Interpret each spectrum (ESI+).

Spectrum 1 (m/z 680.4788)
strong (>30%): 383.3301 [C27H43O+] 663.4513 [C42H64O4P+ (loss of NH3)]
medium (5-30%): 495.2646 [C30H40O4P+] 549.4874 551.3246 [C34H48O4P+] 607.3883 [C38H56O4P+ (loss of C4H11N)] 661.5532 680.4747 [precursor]
weak (<5%): 311.2558 313.2719 367.3337 369.3488 370.3531 384.3362 439.2006 584.5224
Interpretation: Likely Tris(2,4-di-tert-butylphenyl)phosphate, CC(C)(C)c1ccc(OP(=O)(Oc2ccc(C(C)(C)C)cc2C(C)(C)C)Oc2ccc(C(C)(C)C)cc2C(C)(C)C)c(C(C)(C)C)c1 (C42H63O4P, [M+NH4]+). RT 7.6 min.
Ranked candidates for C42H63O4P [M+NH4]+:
  Tris(2,4-di-tert-butylphenyl)phosphate, CC(C)(C)c1ccc(OP(=O)(Oc2ccc(C(C)(C)C)cc2C(C)(C)C)Oc2ccc(C(C)(C)C)cc2C(C)(C)C)c(C(C)(C)C)c1 (77%)
  not listed (23%)

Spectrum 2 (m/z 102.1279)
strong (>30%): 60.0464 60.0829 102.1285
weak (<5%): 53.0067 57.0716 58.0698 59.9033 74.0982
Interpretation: Best ion formula, uncertain: C6H16N+. RT 10.1 min.

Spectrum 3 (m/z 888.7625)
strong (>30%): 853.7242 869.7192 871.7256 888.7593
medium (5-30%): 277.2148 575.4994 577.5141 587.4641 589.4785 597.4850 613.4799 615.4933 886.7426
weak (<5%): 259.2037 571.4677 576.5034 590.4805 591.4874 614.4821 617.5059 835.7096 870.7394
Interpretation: Best ion formula, uncertain: C55H102NO7+. RT 9.2 min.

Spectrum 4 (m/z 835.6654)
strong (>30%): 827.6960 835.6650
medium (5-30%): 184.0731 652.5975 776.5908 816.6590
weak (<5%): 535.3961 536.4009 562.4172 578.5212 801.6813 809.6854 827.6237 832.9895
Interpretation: The ion is C47H93N2NaO6P+. RT 8.2 min.

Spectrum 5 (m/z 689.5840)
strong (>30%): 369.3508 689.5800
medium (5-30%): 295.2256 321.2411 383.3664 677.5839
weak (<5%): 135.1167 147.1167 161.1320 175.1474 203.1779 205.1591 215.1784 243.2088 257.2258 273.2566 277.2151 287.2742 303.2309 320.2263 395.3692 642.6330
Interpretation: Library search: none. Formula candidates: C47H77O3+ 0.79. The first would be C47H76O3 as [M+H]+. If C47H77O3+: fragment formulas: 383.3664 C28H47+, 369.3508 C27H45+, 321.2411 C20H33O3+, 303.2309 C20H31O2+, 295.2256 C18H31O3+, 277.2151 C18H29O2+, 161.1320 C12H17+. RT 9.6 min.

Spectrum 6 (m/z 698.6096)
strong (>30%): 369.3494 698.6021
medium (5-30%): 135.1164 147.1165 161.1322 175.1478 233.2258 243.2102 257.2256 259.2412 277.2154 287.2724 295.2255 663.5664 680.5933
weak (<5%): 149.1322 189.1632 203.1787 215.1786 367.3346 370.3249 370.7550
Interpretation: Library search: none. Formula candidates: C45H80NO4+ 0.29. Fragments with one fitting formula: 161.1322 C12H17+, 147.1165 C11H15+, 135.1164 C10H15+. RT 8.5 min.

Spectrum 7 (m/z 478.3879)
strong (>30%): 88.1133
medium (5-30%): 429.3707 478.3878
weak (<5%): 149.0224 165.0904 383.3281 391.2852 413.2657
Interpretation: Best ion formula, uncertain: C29H52NO4+. This scan alone may not settle the call. RT 11.1 min.

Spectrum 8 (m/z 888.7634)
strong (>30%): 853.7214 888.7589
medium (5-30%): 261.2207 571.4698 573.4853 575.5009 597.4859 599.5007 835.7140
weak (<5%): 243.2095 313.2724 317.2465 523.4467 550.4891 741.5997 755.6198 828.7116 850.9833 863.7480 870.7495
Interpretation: The ion is C55H102NO7+. RT 9.1 min.

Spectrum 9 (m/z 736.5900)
strong (>30%): 369.3508 [C27H45+] 712.5856
medium (5-30%): 367.3349 [C27H43+] 736.5892 [precursor]
weak (<5%): 147.1161 161.1312 175.1471 215.1787 233.2262 243.2082 259.2410 291.1937 309.2014 333.2066 351.2133 495.2627 551.3260 607.3921 663.4483 677.5468 701.5443 719.5575
Interpretation: Likely formula C47H74O5 ([M+NH4]+, ion C47H78NO5+). Class: Steroids and steroid derivatives. RT 7.8 min.

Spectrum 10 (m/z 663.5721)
strong (>30%): 369.3507 [C27H45+] 630.6144 663.5684 [precursor]
medium (5-30%): 264.2674 277.2151 [C18H29O2+] 295.2262 [C18H31O3+] 648.6232
weak (<5%): 135.1162 147.1162 149.1323 161.1314 175.1472 243.2100 257.2244 259.2415 282.2778 367.3354 477.4423 549.4626 604.5978 612.6013 645.5558
Interpretation: Likely formula C45H74O3 ([M+H]+, ion C45H75O3+). RT 8.5 min.
Ranked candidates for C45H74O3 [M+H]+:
  CCCCCc1oc(CCCCCCC(=O)OC2CCC3(C)C(=CCC4C3CCC3(C)C(C(C)CCCC(C)C)CCC43)C2)c(C)c1C (14%)
  not listed (86%)

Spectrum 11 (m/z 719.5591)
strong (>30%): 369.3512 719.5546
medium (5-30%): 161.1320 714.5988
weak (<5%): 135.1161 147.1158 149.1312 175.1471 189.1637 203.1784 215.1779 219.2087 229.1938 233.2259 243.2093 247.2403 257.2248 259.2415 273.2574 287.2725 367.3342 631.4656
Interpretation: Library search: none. Formula candidates: C47H75O5+ 0.33. Fragments with one fitting formula: 161.1320 C12H17+, 147.1158 C11H15+. RT 8.5 min.

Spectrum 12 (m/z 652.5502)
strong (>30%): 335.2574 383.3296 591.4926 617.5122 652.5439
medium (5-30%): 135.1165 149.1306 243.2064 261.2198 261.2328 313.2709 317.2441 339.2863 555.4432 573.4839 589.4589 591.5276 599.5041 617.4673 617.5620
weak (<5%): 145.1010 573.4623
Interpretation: Best ion formula, uncertain: C39H74NO6+. RT 5.9 min.

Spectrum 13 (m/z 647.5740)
strong (>30%): 647.5719 [precursor]
medium (5-30%): 279.2320 [C18H31O2+] 369.3513 [C27H45+]
weak (<5%): 135.1169 147.1166 149.1320 161.1322 175.1479 243.2102 287.2736 319.2624 345.2778 359.2938 [C24H39O2+] 367.3353 [C27H43+] 371.2937 [C25H39O2+] 385.3086 [C26H41O2+] 439.3559 463.4273 477.4427 535.4497 549.4640 645.5010
Interpretation: Tentatively the lipid CE 18:3 (C45H74O2, [M+H]+). RT 9.3 min.

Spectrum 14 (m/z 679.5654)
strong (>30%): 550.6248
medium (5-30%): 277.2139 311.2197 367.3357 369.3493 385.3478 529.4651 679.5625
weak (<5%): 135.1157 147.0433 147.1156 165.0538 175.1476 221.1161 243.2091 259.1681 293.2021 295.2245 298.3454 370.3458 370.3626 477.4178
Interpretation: Best ion formula, uncertain: C45H75O4+. This ion alone may not settle the call. Much of the strong signal is not assigned to this ion. RT 8.4 min.

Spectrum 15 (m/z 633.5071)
strong (>30%): 615.4958 [C39H67O5+ (loss of H2O)] 633.4982
medium (5-30%): 121.1000 179.1614 277.2180 339.2838
weak (<5%): 147.1131 179.1416
Interpretation: Best ion formula, uncertain: C39H69O6+. This spectrum alone may not be enough to confirm it. RT 6.1 min.

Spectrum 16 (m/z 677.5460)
strong (>30%): 369.3512 [C27H45+] 383.3310 [C27H43O+] 677.5483 [precursor]
medium (5-30%): 575.5024 [C37H67O4+] 610.5384 660.5524
weak (<5%): 291.1968 309.2054 313.2726 337.2731 339.2886 565.4570 582.4835 625.5202 659.5367
Interpretation: Best ion formula, uncertain: C45H73O4+. Class: Steroids and steroid derivatives. RT 7.7 min.

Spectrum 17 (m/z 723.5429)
strong (>30%): 723.5408 [precursor]
medium (5-30%): 540.4740 653.4376 664.4661 [C36H68NNaO6P+ (loss of C3H9N)] 678.5056
weak (<5%): 146.9817 184.0724 670.4678 721.2213
Interpretation: Likely formula C39H77N2O6P ([M+Na]+, ion C39H77N2NaO6P+). Class: Sphingolipids. RT 5.4 min.

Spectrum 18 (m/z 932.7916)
strong (>30%): 932.7897 [precursor]
medium (5-30%): 599.4999 [C39H67O4+] 603.5312 [C39H71O4+] 613.4794 615.4957 [C39H67O5+] 631.4891 [C39H67O6+] 633.5043 [C39H69O6+] 881.7551 895.7339 897.7492 [C57H101O7+ (loss of H2O + NH3)] 912.7397
weak (<5%): 277.2148 [C18H29O2+] 339.2878 [C21H39O3+] 577.5148 [C37H69O4+] 597.4847 601.5152 [C39H69O4+] 605.5455 617.5090 797.6616 879.7369 914.7740 [C57H104NO7+ (loss of H2O)] 915.7582 [C57H103O8+ (loss of NH3)]
Interpretation: Best ion formula, uncertain: C57H106NO8+. RT 9.3 min.

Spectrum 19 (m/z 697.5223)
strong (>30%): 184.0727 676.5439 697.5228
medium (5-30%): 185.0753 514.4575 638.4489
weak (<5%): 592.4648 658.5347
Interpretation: Best ion formula, uncertain: C37H75N2NaO6P+. RT 5.2 min.

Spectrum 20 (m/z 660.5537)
strong (>30%): 369.3506 [C27H45+]
medium (5-30%): 370.3546 565.4582 [C38H61O3+ (loss of C3H13NO2)] 582.4863 [C38H64NO3+ (loss of C3H10O2)] 645.5590 660.5500 [precursor]
weak (<5%): 133.0997 135.1160 [C10H15+] 147.1155 149.1310 161.1309 175.1474 243.2091 257.1743 291.1940 292.1986 367.3365 383.3313 453.4024 547.4643 600.5018 625.5147 [C41H69O4+ (loss of H2O + NH3)]
Interpretation: Best ion formula, uncertain: C41H74NO5+. RT 7.9 min.

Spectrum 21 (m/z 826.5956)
strong (>30%): 808.5824 [C46H83NO8P+ (loss of H2O)] 826.5905 [precursor]
medium (5-30%): 184.0732
weak (<5%): 643.5137 701.5564 767.5078
Interpretation: Likely formula C46H84NO9P ([M+H]+, ion C46H85NO9P+). RT 5.4 min.

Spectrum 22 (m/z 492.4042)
strong (>30%): 102.1282 [C6H16N+]
medium (5-30%): 60.0828 149.0228 [C8H5O3+] 391.2792 436.3476 492.4008 [precursor]
weak (<5%): 88.1114 167.0315 279.1586 307.1029 363.1694 475.2895
Interpretation: Best ion formula, uncertain: C30H54NO4+. This scan alone may not settle the call. RT 10.1 min.

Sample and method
Sample origin: Homo sapiens
Material: plasma
Study: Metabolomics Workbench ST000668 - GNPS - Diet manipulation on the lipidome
